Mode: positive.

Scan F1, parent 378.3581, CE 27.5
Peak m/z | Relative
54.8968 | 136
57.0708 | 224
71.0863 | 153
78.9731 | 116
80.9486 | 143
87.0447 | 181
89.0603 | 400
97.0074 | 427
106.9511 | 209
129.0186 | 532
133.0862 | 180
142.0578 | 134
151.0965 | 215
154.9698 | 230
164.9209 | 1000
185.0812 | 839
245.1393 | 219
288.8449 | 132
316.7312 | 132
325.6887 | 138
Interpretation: Best ion formula, uncertain: C21H48NO4+. The spectrum may be mixed. Eluted at 3.8 min.

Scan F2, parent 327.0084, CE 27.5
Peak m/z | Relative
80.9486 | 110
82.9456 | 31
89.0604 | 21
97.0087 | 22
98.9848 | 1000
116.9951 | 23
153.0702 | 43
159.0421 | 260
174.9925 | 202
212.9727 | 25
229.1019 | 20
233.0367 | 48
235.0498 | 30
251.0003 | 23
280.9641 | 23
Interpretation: Best ion formula, uncertain: C9H19Cl3O4P+. The spectrum may be mixed. Eluted at 3.7 min.

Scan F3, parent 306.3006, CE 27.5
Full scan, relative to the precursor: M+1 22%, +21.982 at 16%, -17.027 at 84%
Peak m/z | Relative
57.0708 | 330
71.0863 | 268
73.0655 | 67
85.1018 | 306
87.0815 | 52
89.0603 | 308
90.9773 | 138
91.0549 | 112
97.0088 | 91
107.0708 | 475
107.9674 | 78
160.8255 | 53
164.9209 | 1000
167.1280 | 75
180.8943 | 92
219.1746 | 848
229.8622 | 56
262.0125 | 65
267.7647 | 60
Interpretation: Likely formula C17H36O3 ([M+NH4]+, ion C17H40NO3+). Some main peaks are unassigned, so the spectrum may be mixed. Eluted at 3.8 min.

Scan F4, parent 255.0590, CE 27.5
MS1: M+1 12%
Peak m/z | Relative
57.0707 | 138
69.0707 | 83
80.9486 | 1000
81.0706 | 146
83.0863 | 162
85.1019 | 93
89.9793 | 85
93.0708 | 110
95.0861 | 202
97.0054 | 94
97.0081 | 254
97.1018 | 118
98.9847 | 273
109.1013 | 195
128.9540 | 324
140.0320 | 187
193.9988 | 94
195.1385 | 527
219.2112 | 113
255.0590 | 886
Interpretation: No annotation. Eluted at 3.8 min.

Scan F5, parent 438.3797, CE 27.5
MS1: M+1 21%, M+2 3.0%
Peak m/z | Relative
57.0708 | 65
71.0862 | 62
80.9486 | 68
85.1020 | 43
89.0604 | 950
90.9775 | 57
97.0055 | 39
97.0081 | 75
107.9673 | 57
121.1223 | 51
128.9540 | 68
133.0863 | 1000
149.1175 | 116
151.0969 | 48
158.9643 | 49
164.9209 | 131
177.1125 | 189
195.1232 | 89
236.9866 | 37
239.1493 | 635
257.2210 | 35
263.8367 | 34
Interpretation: Likely formula C23H48O6 ([M+NH4]+, ion C23H52NO6+). Class: Organooxygen compounds. Eluted at 3.7 min.
Fragment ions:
239.1493: C10H23O6+
195.1232: C8H19O5+
151.0969: C6H15O4+
149.1175: C7H17O3+
85.1020: C6H13+
71.0862: C5H11+
57.0708: C4H9+
Chance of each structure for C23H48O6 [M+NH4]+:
0.13 2-[2-[2-[2-(2-tridecoxyethoxy)ethoxy]ethoxy]ethoxy]ethanol, CCCCCCCCCCCCCOCCOCCOCCOCCOCCO
0.08 CCCCCCCCCCCC(C)OCCOCCOCCOCCOCCO (in silico)
0.03 CCCCCCCC(CCCCC)OCCOCCOCCOCCOCCO
0.76 none of these

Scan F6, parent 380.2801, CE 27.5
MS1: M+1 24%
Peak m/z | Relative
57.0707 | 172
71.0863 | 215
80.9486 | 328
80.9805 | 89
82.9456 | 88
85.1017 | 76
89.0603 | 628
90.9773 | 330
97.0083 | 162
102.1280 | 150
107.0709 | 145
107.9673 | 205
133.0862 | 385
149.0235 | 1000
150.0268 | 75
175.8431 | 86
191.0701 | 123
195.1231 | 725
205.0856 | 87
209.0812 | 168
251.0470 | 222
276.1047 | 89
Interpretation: Likely formula C22H34O4 ([M+NH4]+, ion C22H38NO4+). Class: Benzene and substituted derivatives. Eluted at 3.7 min.
Fragment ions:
209.0812: C11H13O4+
149.0235: C8H5O3+
107.0709: C4H11O3+
85.1017: C6H13+
71.0863: C5H11+
57.0707: C4H9+

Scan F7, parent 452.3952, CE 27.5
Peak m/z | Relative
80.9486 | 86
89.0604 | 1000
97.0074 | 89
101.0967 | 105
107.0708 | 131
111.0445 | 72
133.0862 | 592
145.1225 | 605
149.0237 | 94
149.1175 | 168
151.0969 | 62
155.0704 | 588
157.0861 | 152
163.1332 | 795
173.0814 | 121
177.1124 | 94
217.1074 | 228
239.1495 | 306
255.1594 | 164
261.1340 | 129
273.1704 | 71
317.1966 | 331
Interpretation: Likely formula C24H50O6 ([M+NH4]+, ion C24H54NO6+). The spectrum may be mixed. Eluted at 3.8 min.
Fragment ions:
239.1495: C10H23O6+
173.0814: C8H13O4+
163.1332: C8H19O3+
157.0861: C8H13O3+
155.0704: C8H11O3+
151.0969: C6H15O4+
149.1175: C7H17O3+
145.1225: C8H17O2+
111.0445: C6H7O2+
107.0708: C4H11O3+
101.0967: C6H13O+
Chance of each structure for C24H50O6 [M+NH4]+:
0.19 CCCCCCCCCCCCCCOCCOCCOCCOCCOCCO
0.09 CCCCCCCCCCOCCOCCOCCOCCOCCOCCCC
0.72 none of these

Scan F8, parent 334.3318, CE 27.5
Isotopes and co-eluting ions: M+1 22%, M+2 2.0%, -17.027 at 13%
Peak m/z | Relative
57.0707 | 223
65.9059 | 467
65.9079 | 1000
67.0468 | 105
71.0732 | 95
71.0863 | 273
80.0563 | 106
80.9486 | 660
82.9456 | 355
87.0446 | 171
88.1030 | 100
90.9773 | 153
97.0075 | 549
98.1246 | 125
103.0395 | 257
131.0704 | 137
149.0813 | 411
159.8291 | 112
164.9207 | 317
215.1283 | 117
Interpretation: Best ion formula, uncertain: C19H44NO3+. This scan alone may not settle the call. Some main peaks are unassigned, so the spectrum may be mixed. Eluted at 3.8 min.

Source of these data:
Organism: Homo sapiens
Mass spectrometer: Thermo Q Exactive Orbitrap
Strain: TERT-hWA
Treatment: adipogenic differentiation cocktail
Method: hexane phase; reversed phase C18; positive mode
Time: day 12
Extract: hexane phase
Material: Adipocyte spheroids
Title: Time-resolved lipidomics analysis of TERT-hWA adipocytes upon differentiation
